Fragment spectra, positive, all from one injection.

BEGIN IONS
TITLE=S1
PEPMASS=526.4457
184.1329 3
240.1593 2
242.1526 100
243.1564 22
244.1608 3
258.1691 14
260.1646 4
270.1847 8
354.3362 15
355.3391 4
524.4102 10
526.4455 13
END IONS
Ranked ion formulas (unconfirmed): C31H60NO5+ (score 0.53, explains 71%). If C31H60NO5+: peaks explained: 354.3362 C22H44NO2+, 270.1847 C18H24NO+, 258.1691 C13H24NO4+, 242.1526 C16H20NO+. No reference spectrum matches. Eluted at 10.2 min.

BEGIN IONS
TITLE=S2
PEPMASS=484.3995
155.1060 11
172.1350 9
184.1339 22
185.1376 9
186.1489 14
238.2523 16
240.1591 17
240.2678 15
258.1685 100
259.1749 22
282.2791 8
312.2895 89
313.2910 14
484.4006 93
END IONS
Ranked ion formulas (unconfirmed): C28H54NO5+ (score 0.41, explains 61%). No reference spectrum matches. Eluted at 9.2 min.

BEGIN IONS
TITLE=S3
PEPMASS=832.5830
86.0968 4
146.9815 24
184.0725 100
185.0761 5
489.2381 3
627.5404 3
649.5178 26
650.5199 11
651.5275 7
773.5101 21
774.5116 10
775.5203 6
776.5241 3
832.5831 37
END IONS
Best ion formula, uncertain: C46H84NNaO8P+. Class: Glycerophospholipids. Estimated probability 0.61. Eluted at 9.1 min.
Fragment ions: 832.5831 precursor | 775.5203 C43H77NaO8P+ | 773.5101 C43H75NaO8P+ | 146.9815 C2H5NaO4P+ | 86.0968 C5H12N+

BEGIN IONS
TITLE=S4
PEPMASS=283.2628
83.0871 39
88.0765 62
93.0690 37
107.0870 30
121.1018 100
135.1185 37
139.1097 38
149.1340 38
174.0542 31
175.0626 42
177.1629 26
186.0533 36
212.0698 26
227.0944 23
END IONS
Best ion formula, uncertain: C18H35O2+. Some main peaks are unassigned, so the spectrum may be mixed. Eluted at 9.1 min.

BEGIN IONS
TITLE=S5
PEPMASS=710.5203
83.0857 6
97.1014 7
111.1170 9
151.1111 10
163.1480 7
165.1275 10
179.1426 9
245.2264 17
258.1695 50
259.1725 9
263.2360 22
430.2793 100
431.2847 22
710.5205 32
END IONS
Small ions: 165.1275 C11H17O+, 163.1480 C12H19+, 111.1170 C8H15+, 97.1014 C7H13+, 83.0857 C6H11+. Formula: undetermined. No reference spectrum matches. Eluted at 8.9 min.

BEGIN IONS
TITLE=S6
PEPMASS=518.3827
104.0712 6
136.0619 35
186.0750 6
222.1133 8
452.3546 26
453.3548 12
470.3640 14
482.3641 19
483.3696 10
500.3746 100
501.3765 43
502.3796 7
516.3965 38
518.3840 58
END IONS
Composition C31H52NO5+; not identified further. A better scan would help confirm this. Estimated probability 0.96. Eluted at 8.9 min.
Fragment ions: 518.3840 precursor | 500.3746 C31H50NO4+ | 483.3696 C31H49NO3+• | 482.3641 C31H48NO3+ | 470.3640 C30H48NO3+ | 453.3548 C27H49O5+ | 222.1133 C12H16NO3+ | 186.0750 C8H12NO4+ | 104.0712 C4H10NO2+

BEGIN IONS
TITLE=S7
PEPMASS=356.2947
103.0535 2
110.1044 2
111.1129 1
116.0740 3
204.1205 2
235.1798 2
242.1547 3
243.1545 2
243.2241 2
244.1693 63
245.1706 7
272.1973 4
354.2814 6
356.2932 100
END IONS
Ranked ion formulas (unconfirmed): C24H38NO+ (score 0.42, explains 44%). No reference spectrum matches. Eluted at 8.7 min.

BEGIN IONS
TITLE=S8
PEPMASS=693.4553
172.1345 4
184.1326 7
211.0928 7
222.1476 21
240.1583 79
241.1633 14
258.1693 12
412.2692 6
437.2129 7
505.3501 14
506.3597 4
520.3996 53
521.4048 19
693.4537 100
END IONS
Best ion formula, uncertain: C37H66NaO10+. A better scan would help confirm this. Eluted at 9.7 min.

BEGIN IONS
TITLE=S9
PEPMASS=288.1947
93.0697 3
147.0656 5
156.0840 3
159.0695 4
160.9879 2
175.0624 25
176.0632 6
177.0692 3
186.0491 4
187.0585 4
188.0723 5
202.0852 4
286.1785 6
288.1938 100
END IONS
Composition C18H26NO2+; not identified further. A better scan would help confirm this. Eluted at 9.6 min.

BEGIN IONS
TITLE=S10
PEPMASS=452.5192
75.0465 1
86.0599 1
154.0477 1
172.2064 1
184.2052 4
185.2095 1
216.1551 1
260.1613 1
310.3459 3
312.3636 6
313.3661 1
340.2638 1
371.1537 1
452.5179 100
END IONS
Composition C31H66N+; not identified further. A better scan would help confirm this. Eluted at 9.4 min.

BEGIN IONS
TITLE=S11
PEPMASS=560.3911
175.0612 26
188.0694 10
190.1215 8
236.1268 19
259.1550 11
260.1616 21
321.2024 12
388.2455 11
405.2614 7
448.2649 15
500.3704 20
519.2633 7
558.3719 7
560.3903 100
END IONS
Ion C31H55NNaO6+, likely [M+Na]+ of C31H55NO6; structure open. A better scan would help confirm this. Estimated probability 0.76. Eluted at 9.8 min.
Fragment ions: 560.3903 precursor | 500.3704 C29H51NNaO4+ | 448.2649 C23H39NNaO6+ | 388.2455 C21H35NNaO4+ | 321.2024 C17H30NaO4+ | 260.1616 C14H23NNaO2+ | 259.1550 C13H23O5+ | 236.1268 C13H18NO3+ | 190.1215 C12H16NO+ | 188.0694 C11H10NO2+

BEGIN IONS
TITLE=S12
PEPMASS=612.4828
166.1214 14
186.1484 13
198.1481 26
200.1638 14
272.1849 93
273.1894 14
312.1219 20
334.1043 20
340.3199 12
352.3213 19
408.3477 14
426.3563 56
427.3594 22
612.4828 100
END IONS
Ranked ion formulas (unconfirmed): C35H66NO7+ (score 0.42, explains 82%). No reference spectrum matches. Eluted at 10.3 min.

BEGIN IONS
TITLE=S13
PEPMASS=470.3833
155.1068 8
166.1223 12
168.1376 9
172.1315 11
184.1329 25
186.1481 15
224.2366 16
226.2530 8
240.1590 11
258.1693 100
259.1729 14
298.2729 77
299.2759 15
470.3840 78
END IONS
Ranked ion formulas (unconfirmed): C27H52NO5+ (score 0.74, explains 78%). If C27H52NO5+: peaks explained: 298.2729 C18H36NO2+, 258.1693 C13H24NO4+, 240.1590 C13H22NO3+, 226.2530 C15H32N+, 224.2366 C15H30N+, 186.1481 C10H20NO2+, 184.1329 C10H18NO2+, 168.1376 C10H18NO+, 166.1223 C10H16NO+, 155.1068 C9H15O2+. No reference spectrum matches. Eluted at 8.8 min.

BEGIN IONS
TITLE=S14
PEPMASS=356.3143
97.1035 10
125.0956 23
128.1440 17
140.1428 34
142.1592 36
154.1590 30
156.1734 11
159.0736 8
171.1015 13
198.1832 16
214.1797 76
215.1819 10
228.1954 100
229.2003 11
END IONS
Best ion formula, uncertain: C21H42NO3+. Estimated probability 0.54. Eluted at 9.0 min.
Fragment ions: 228.1954 C13H26NO2+ | 214.1797 C12H24NO2+ | 171.1015 C9H15O3+ | 154.1590 C10H20N+ | 142.1592 C9H20N+ | 140.1428 C9H18N+ | 128.1440 C8H18N+ | 125.0956 C8H13O+

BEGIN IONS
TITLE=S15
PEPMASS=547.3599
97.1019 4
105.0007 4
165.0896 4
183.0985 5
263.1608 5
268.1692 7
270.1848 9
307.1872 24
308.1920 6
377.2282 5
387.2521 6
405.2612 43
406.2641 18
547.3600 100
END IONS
Small ions: 97.1019 C7H13+. Formula: undetermined. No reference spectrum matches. Eluted at 9.2 min.

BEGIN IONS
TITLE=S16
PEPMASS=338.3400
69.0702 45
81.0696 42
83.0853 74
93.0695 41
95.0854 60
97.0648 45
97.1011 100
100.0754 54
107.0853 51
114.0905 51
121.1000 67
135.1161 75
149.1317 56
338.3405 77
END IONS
Ion C22H44NO+, likely [M+H]+ of C22H43NO; structure open. Estimated probability 0.96. Eluted at 9.9 min.
Fragment ions: 338.3405 precursor | 149.1317 C11H17+ | 135.1161 C10H15+ | 114.0905 C6H12NO+ | 107.0853 C8H11+ | 100.0754 C5H10NO+ | 97.1011 C7H13+ | 97.0648 C6H9O+ | 95.0854 C7H11+ | 93.0695 C7H9+ | 83.0853 C6H11+ | 81.0696 C6H9+ | 69.0702 C5H9+

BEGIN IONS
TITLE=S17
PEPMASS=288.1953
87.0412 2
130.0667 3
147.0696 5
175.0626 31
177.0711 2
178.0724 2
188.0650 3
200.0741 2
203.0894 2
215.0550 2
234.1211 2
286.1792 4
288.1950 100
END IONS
Composition C18H26NO2+; not identified further. A better scan would help confirm this. Estimated probability 0.93. Eluted at 10.4 min.
Fragment ions: 288.1950 precursor | 175.0626 C10H9NO2+•

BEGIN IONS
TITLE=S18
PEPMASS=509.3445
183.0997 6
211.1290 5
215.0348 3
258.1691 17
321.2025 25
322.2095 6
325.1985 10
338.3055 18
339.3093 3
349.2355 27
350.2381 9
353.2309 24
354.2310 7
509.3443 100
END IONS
Best ion formula, uncertain: C27H50NaO7+. Estimated probability 0.53. Eluted at 9.3 min.
Fragment ions: 509.3443 precursor | 349.2355 C19H34NaO4+ | 325.1985 C16H30NaO5+ | 321.2025 C17H30NaO4+ | 183.0997 C8H16NaO3+

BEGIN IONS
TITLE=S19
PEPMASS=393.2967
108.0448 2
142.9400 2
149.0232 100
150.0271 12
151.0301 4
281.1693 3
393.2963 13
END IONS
Composition C22H42NaO4+; not identified further. A better scan would help confirm this. Eluted at 9.8 min.

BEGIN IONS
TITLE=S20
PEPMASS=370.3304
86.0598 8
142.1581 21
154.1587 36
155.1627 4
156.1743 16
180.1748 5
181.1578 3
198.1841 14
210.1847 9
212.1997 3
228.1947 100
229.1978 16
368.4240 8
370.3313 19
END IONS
Ion C22H44NO3+, likely [M+H]+ of C22H43NO3; structure open. Estimated probability 0.81. Eluted at 9.4 min.
Fragment ions: 370.3313 precursor | 228.1947 C13H26NO2+ | 210.1847 C13H24NO+ | 198.1841 C12H24NO+ | 180.1748 C12H22N+ | 156.1743 C10H22N+ | 154.1587 C10H20N+ | 142.1581 C9H20N+ | 86.0598 C4H8NO+

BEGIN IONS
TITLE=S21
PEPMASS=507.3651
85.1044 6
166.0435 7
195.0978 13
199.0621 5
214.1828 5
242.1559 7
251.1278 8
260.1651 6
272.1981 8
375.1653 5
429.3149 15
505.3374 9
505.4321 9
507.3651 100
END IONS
Best ion formula, uncertain: C28H52NaO6+. A better scan would help confirm this. Eluted at 9.7 min.

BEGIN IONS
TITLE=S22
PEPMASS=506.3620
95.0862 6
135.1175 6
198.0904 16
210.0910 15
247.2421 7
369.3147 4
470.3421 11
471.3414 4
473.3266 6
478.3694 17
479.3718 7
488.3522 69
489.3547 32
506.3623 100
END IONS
Neutral losses: H2O to 488.3522, CO to 478.3694, 2 H2O to 470.3421. Small ions: 135.1175 C10H15+, 95.0862 C7H11+. Formula: undetermined. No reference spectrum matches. Eluted at 10.1 min.

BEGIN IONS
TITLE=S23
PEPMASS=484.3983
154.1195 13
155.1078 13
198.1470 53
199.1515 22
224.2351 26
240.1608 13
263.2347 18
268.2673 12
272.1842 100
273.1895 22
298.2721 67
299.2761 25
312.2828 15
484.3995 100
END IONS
Best ion formula, uncertain: C28H54NO5+. Eluted at 9.9 min.

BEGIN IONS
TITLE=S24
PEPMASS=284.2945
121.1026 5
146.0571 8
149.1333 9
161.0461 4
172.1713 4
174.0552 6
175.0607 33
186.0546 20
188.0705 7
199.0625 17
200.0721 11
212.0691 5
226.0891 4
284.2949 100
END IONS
Best ion formula, uncertain: C18H38NO+. Eluted at 9.2 min.

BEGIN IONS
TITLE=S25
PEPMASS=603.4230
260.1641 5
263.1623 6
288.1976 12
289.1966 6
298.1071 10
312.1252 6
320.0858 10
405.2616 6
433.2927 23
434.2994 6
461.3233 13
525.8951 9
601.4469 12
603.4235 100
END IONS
Best ion formula, uncertain: C36H59O7+. A better scan would help confirm this. Eluted at 10.2 min.

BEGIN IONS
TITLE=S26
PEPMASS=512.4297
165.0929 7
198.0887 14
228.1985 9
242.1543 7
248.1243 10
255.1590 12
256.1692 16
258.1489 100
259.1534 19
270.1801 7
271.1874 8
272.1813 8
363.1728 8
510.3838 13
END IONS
Ranked ion formulas (unconfirmed): C30H58NO5+ (score 0.64, explains 50%). If C30H58NO5+: peaks explained: 256.1692 C17H22NO+, 255.1590 C14H23O4+, 242.1543 C16H20NO+. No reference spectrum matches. Eluted at 10.5 min.

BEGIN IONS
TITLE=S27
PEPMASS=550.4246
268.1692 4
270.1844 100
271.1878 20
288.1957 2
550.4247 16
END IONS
Best ion formula, uncertain: C36H56NO3+. Estimated probability 0.53. Eluted at 10.3 min.
Possible structures for C36H55NO3 [M+H]+ (probability): CCCCCC=CCC=CCCCCCCCC(=O)OCCCCCCCCCc1cc(=O)c2ccccc2[nH]1 (in silico), p=0.11 | not listed, p=0.89
Fragment ions: 550.4247 precursor | 270.1844 C18H24NO+

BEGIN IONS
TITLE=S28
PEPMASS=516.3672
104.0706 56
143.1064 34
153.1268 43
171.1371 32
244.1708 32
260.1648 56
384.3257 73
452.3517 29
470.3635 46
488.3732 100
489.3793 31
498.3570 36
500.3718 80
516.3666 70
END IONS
Neutral losses: H2O to 498.3570, CO to 488.3732, CH2O2 to 470.3635, C5H8O4 to 384.3257. Small ions: 104.0706 C4H10NO2+. Formula: undetermined. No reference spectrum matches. Eluted at 9.2 min.

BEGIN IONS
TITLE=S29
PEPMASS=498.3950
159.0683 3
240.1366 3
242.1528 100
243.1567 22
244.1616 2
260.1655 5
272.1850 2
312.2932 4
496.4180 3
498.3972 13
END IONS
Best ion formula, uncertain: C32H52NO3+. Estimated probability 0.72. Eluted at 10.2 min.
Fragment ions: 498.3972 precursor | 260.1655 C16H22NO2+ | 242.1528 C16H20NO+

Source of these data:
Organism: Pseudomonas aeruginosa
Acquired on: impact
Study design: Pseudomonas aeruginosa PAO1 was grown statically for 72 h in nine artificial sputum media formulations and LB to compare secondary metabolite production. Each medium had growth wells and cell-free control wells. A follow-up compared SCFM1 with SCFM1 plus porcine gastric mucin.
Sample metadata: porcine gastric mucin % w/v: 0.5; medium: Soothill artificial sputum medium; strain: PAO1; setting: static 24-well plate, 37 C; time: 72 h
Data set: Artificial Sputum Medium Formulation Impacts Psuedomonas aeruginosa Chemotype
